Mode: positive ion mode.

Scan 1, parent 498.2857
88.0409 Th, 0.04; 95.0859 Th, 0.02; 98.9848 Th, 0.07 (H4O4P+); 106.0520 Th, 0.02; 109.0995 Th, 0.02; 155.0117 Th, 0.11 (C3H8O5P+); 173.0230 Th, 0.12; 184.0736 Th, 0.04 (C5H15NO4P+); 239.2380 Th, 0.07 (C16H31O+); 313.2762 Th, 1.00 (C19H37O3+); 314.2793 Th, 0.21; 326.2703 Th, 0.10 (C19H36NO3+); 327.2740 Th, 0.04; 393.2444 Th, 0.03
Annotation: Probably LPS 16:0, C22H44NO9P, as [M+H]+. Retention 6.4 min.

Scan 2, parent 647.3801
151.0765 Th, 0.10 (C9H11O2+); 152.0799 Th, 0.02; 199.0207 Th, 0.02; 321.2766 Th, 0.01; 468.3394 Th, 0.01; 471.3469 Th, 1.00; 472.3501 Th, 0.35; 473.3523 Th, 0.04; 487.3078 Th, 0.01; 505.3230 Th, 0.01; 647.3801 Th, 0.23 (precursor)
Annotation: Likely formula C34H56O10 ([M+Na]+, ion C34H56NaO10+). Retention 6.4 min.

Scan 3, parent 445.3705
137.0951 Th, 0.09 (C9H13O+); 165.0915 Th, 1.00 (C10H13O2+); 166.0962 Th, 0.11; 401.1699 Th, 0.06; 419.1810 Th, 0.19; 420.1790 Th, 0.03; 437.1903 Th, 0.13; 438.1999 Th, 0.03; 443.2451 Th, 0.04
Annotation: Tentative composition C29H49O3+. This scan alone may not settle the call. Retention 6.6 min.

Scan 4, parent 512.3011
85.1029 Th, 0.03; 88.0408 Th, 0.04; 98.9851 Th, 0.05 (H4O4P+); 106.0499 Th, 0.03; 155.0113 Th, 0.10 (C3H8O5P+); 173.0214 Th, 0.10 (C3H10O6P+); 253.2517 Th, 0.03; 327.2912 Th, 1.00 (C20H39O3+); 328.2955 Th, 0.28; 329.2988 Th, 0.03; 339.2887 Th, 0.05 (C21H39O3+); 340.2873 Th, 0.11 (C20H38NO3+); 341.2926 Th, 0.04; 407.2561 Th, 0.03
Annotation: Probably LPS 17:0, C23H46NO9P, as [M+H]+. Retention 6.7 min.

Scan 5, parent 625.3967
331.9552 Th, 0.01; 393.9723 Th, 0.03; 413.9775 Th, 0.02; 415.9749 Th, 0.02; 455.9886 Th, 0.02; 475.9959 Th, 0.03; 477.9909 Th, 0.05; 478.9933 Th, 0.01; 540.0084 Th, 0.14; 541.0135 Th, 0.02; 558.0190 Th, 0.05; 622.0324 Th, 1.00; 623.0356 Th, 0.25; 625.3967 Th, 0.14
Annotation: Tentative composition C34H57O10+. This spectrum alone may not be enough to confirm it. Some main peaks are unassigned, so the spectrum may be mixed. Retention 6.8 min.

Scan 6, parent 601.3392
95.0859 Th, 0.05 (C7H11+); 135.1158 Th, 0.04; 151.0754 Th, 0.05 (C9H11O2+); 155.0112 Th, 0.22 (C3H8O5P+); 173.0170 Th, 0.06; 313.1570 Th, 0.25; 314.1573 Th, 0.06; 341.3065 Th, 1.00 (C21H41O3+); 342.3095 Th, 0.29; 343.3098 Th, 0.04; 491.3025 Th, 0.08 (C21H48O10P+)
Annotation: Probably LPI 18:0, C27H53O12P, as [M+H]+. Retention 6.9 min.

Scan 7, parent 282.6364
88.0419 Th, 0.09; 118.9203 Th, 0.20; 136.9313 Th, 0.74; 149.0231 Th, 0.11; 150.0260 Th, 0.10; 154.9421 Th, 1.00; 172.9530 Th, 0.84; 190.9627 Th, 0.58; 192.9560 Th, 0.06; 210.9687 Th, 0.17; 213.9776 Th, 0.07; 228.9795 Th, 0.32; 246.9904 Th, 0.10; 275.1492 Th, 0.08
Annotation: Likely inorganic or metal-containing ion. Retention 7.0 min.

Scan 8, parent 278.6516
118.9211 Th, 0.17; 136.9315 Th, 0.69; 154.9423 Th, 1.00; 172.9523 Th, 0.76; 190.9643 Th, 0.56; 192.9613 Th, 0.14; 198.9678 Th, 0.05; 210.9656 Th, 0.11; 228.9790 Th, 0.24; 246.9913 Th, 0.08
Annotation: Likely inorganic or metal-containing ion. Retention 7.1 min.

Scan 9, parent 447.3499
95.0868 Th, 0.01; 123.0812 Th, 0.04; 151.0762 Th, 1.00 (C9H11O2+); 152.0799 Th, 0.13; 165.0906 Th, 0.02; 177.0909 Th, 0.03; 191.1077 Th, 0.20 (C12H15O2+); 192.1086 Th, 0.03; 205.1243 Th, 0.04; 206.1243 Th, 0.01; 313.2812 Th, 0.01; 429.3413 Th, 0.02
Annotation: [M+H]+ of C28H46O4; a weak lead is 13'-Carboxy-gamma-tocopherol, Cc1c(O)cc2c(c1C)OC(C)(CCCC(C)CCCC(C)CCCC(C)C(=O)O)CC2 or something close to it. Retention 7.1 min.
Chance of each structure for C28H46O4 [M+H]+: 13'-Carboxy-gamma-tocopherol, Cc1c(O)cc2c(c1C)OC(C)(CCCC(C)CCCC(C)CCCC(C)C(=O)O)CC2, p=0.44 | CC1=C(C)C(=O)C(CCC(C)CCCC(C)CCCC(C)CCCC(C)C(=O)O)=CC1=O, p=0.11 | COc1cc(C)c2c(c1)CCC(C)(CCCC(C)CCCC(C)CCCC(C)C(=O)O)O2, p=0.03 | none of these, p=0.42

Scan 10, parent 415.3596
123.0810 Th, 0.05 (C8H11O+); 135.0803 Th, 0.01; 151.0759 Th, 1.00 (C9H11O2+); 152.0791 Th, 0.10; 163.1127 Th, 0.01; 165.0909 Th, 0.02; 173.0965 Th, 0.01; 176.0844 Th, 0.02; 177.0914 Th, 0.08 (C11H13O2+); 191.1073 Th, 0.24 (C12H15O2+); 192.1098 Th, 0.03; 205.1230 Th, 0.07 (C13H17O2+); 206.1259 Th, 0.01
Annotation: Likely formula C28H46O2 ([M+H]+, ion C28H47O2+). Retention 7.2 min.
Chance of each structure for C28H46O2 [M+H]+: CC(C)=CCCC(C)CCCC(C)CCCC1(C)CCc2cc(O)c(C)c(C)c2O1, p=0.21 | CC(C)=CCCC(C)CCCC(C)CCCC1(C)CCc2c(C)c(O)cc(C)c2O1, p=0.13 | none of these, p=0.66

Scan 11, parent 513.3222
85.1015 Th, 0.02; 95.0866 Th, 0.02; 98.9848 Th, 0.07 (H4O4P+); 109.1012 Th, 0.01; 155.0110 Th, 0.11 (C3H8O5P+); 173.0220 Th, 0.08 (C3H10O6P+); 229.0518 Th, 0.01; 247.0560 Th, 0.02; 267.2686 Th, 0.02; 341.3071 Th, 1.00 (C21H41O3+); 342.3106 Th, 0.23; 343.3111 Th, 0.01
Annotation: Probably LPG 18:0, C24H49O9P, as [M+H]+. Retention 7.3 min.

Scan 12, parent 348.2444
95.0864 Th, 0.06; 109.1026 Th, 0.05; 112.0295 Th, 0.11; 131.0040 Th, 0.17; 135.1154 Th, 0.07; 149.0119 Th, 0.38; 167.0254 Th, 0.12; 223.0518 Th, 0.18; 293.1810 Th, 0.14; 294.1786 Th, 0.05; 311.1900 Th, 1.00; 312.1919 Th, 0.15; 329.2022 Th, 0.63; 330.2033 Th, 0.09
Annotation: Fragments with one fitting formula: 109.1026 C8H13+, 95.0864 C7H11+. Retention 7.5 min.

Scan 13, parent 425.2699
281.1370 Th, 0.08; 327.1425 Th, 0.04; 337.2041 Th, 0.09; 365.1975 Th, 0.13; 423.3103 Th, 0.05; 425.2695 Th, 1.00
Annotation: Tentative composition C25H38NaO4+. This ion alone may not settle the call. Retention 7.6 min.

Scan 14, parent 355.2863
81.0711 Th, 0.52 (C6H9+); 95.0868 Th, 0.94 (C7H11+); 107.0869 Th, 0.29 (C8H11+); 109.1023 Th, 0.80 (C8H13+); 119.0862 Th, 0.31 (C9H11+); 121.1028 Th, 0.47; 123.1179 Th, 0.48 (C9H15+); 133.1015 Th, 0.45 (C10H13+); 135.1176 Th, 0.29 (C10H15+); 147.1167 Th, 0.52 (C11H15+); 161.1324 Th, 0.33 (C12H17+); 163.1488 Th, 0.32 (C12H19+); 245.2276 Th, 0.58 (C18H29+); 263.2387 Th, 1.00 (C18H31O+ (loss of C3H8O3))
Annotation: Likely formula C21H38O4 ([M+H]+, ion C21H39O4+). Retention 7.6 min.

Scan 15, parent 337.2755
79.0555 Th, 0.17 (C6H7+); 81.0715 Th, 0.57; 83.0861 Th, 0.11 (C6H11+); 91.0557 Th, 0.12; 93.0704 Th, 0.22 (C7H9+); 95.0870 Th, 0.68; 105.0696 Th, 0.13 (C8H9+); 107.0861 Th, 0.15 (C8H11+); 109.1016 Th, 0.31 (C8H13+); 119.0849 Th, 0.22 (C9H11+); 133.1024 Th, 0.16 (C10H13+); 147.1178 Th, 0.15 (C11H15+); 149.1315 Th, 0.12 (C11H17+); 337.2760 Th, 1.00 (precursor)
Annotation: Composition C21H37O3+; not identified further. Retention 7.6 min.

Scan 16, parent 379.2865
91.0554 Th, 0.21 (C7H7+); 105.0704 Th, 0.29 (C8H9+); 119.0864 Th, 0.29 (C9H11+); 121.1018 Th, 0.24 (C9H13+); 131.0878 Th, 0.30; 133.1015 Th, 0.40 (C10H13+); 147.1180 Th, 0.26 (C11H15+); 157.1023 Th, 0.25 (C12H13+); 171.1166 Th, 0.21 (C13H15+); 185.1320 Th, 0.36 (C14H17+); 203.1792 Th, 0.32 (C15H23+); 269.2282 Th, 0.48 (C20H29+); 287.2369 Th, 0.39 (C20H31O+ (loss of C3H8O3)); 377.2689 Th, 1.00
Annotation: Composition C23H39O4+; not identified further. Retention 7.6 min.

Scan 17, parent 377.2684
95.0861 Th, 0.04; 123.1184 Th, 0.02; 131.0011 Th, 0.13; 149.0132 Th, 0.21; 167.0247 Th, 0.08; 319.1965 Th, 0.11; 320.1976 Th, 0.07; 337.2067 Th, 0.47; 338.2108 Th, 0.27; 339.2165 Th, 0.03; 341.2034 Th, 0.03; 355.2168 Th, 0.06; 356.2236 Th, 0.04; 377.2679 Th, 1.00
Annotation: Composition C21H38NaO4+; not identified further. This ion alone may not settle the call. Some main peaks are unassigned, so the spectrum may be mixed. Retention 7.7 min.

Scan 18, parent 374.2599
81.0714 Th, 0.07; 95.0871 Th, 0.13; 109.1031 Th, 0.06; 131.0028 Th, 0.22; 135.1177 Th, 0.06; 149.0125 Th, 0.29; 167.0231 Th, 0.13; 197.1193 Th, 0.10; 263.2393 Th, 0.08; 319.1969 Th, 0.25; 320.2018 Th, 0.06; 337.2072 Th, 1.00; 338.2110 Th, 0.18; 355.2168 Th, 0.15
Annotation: Fragments with one fitting formula: 135.1177 C10H15+. Retention 7.7 min.

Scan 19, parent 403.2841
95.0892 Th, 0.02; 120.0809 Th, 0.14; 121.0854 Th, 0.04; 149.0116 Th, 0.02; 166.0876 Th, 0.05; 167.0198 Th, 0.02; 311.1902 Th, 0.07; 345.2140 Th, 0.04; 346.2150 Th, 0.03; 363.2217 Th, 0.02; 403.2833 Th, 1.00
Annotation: Fragments with one fitting formula: 166.0876 C9H12NO2+. Retention 7.9 min.

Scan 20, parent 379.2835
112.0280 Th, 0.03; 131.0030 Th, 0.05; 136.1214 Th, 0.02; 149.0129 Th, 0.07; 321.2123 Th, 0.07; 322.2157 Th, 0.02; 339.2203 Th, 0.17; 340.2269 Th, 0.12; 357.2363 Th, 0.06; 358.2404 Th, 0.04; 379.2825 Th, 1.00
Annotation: Composition C21H40NaO4+; not identified further. This ion alone may not settle the call. Retention 8.1 min.

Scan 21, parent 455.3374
95.0837 Th, 0.04; 113.0009 Th, 0.07; 120.0786 Th, 0.11; 166.0885 Th, 0.06; 169.0270 Th, 0.07; 187.0391 Th, 0.03; 341.3066 Th, 0.09 (C21H41O3+); 455.3372 Th, 1.00 (precursor)
Annotation: Tentative composition C24H48NaO6+. This scan alone may not settle the call. Retention 8.3 min.
Chance of each structure for C24H48O6 [M+Na]+: 2-(hydroxymethyl)-6-(16-methylheptadecoxy)oxane-3,4,5-triol, CC(C)CCCCCCCCCCCCCCCOC1OC(CO)C(O)C(O)C1O, p=0.08 | 3-(2,3-Dihydroxypropoxy)-2-hydroxypropyl stearate, CCCCCCCCCCCCCCCCCC(=O)OCC(O)COCC(O)CO, p=0.04 | Tetrasclerol F, CCCCCCCCCC(O)C(O)CCC(O)C(O)CCCCCCCCC(=O)O, p=0.03 | none of these, p=0.85

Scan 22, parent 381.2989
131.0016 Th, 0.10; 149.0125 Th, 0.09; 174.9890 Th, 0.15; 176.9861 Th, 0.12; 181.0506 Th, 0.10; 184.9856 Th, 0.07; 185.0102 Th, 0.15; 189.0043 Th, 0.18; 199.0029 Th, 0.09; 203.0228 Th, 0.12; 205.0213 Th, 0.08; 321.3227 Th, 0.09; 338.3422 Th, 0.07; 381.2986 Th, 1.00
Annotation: Tentative composition C21H42NaO4+. This ion alone may not settle the call. Retention 8.5 min.

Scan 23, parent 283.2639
81.0724 Th, 0.30; 83.0867 Th, 0.42 (C6H11+); 93.0706 Th, 0.59 (C7H9+); 95.0855 Th, 0.69 (C7H11+); 97.0653 Th, 0.56 (C6H9O+); 97.1017 Th, 0.58 (C7H13+); 107.0861 Th, 0.64 (C8H11+); 111.0801 Th, 0.33 (C7H11O+); 121.1019 Th, 1.00 (C9H13+); 125.0971 Th, 0.34 (C8H13O+); 135.1172 Th, 0.77 (C10H15+); 139.1120 Th, 0.32 (C9H15O+); 149.1327 Th, 0.72 (C11H17+); 163.1481 Th, 0.43
Annotation: Likely formula C18H34O2 ([M+H]+, ion C18H35O2+). Retention 8.6 min.

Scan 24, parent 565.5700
281.2980 Th, 0.13; 282.2807 Th, 0.79 (C18H36NO+); 283.2843 Th, 0.22; 299.3050 Th, 0.32 (C18H39N2O+); 300.3090 Th, 0.05; 309.3255 Th, 0.08 (C20H41N2+); 310.3103 Th, 1.00 (C20H40NO+); 311.3148 Th, 0.22; 327.3383 Th, 0.24 (C20H43N2O+); 328.3399 Th, 0.04; 565.5677 Th, 0.15 (precursor)
Annotation: Likely N-[2-(hexadecanoylamino)ethyl]octadecanamide, CCCCCCCCCCCCCCCCCC(=O)NCCNC(=O)CCCCCCCCCCCCCCC or a close isomer (C36H72N2O2, [M+H]+). Retention 9.5 min.
Chance of each structure for C36H72N2O2 [M+H]+: N-[2-(hexadecanoylamino)ethyl]octadecanamide, CCCCCCCCCCCCCCCCCC(=O)NCCNC(=O)CCCCCCCCCCCCCCC, p=0.73 | none of these, p=0.27

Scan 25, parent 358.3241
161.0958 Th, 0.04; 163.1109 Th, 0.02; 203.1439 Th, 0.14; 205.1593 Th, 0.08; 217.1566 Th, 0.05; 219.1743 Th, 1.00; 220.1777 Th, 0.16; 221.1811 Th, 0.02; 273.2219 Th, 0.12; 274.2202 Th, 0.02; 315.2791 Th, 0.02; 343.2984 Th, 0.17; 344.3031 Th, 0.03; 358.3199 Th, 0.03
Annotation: Formula candidates: C23H40N3+ (67% of fragment height). Retention 10.4 min.

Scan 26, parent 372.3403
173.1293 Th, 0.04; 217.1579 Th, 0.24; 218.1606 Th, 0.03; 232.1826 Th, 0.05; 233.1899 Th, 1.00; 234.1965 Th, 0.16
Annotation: Formula candidates: C24H42N3+ (85% of fragment height). Retention 10.5 min.

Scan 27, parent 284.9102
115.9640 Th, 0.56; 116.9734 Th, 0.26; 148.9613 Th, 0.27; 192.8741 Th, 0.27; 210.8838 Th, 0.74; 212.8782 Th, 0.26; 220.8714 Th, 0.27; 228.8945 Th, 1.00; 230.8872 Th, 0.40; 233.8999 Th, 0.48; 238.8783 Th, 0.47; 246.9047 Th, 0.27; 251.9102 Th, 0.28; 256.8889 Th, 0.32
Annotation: Likely inorganic or metal-containing ion. Retention 10.6 min.

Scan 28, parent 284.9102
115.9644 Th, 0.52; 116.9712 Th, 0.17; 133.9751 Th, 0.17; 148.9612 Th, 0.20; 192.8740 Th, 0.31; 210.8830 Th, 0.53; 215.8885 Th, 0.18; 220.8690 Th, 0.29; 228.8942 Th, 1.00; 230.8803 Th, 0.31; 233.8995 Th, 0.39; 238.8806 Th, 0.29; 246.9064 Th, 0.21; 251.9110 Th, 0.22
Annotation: Likely inorganic or metal-containing ion. Retention 11.2 min.

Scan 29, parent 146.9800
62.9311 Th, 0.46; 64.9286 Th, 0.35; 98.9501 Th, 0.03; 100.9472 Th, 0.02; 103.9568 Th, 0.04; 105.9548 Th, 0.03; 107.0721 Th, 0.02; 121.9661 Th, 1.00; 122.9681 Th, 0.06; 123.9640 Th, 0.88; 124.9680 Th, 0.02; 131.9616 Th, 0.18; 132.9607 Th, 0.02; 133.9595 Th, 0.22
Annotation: Likely inorganic or metal-containing ion. Retention 12.1 min.

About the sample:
Source: Mus musculus
Instrument: impact
This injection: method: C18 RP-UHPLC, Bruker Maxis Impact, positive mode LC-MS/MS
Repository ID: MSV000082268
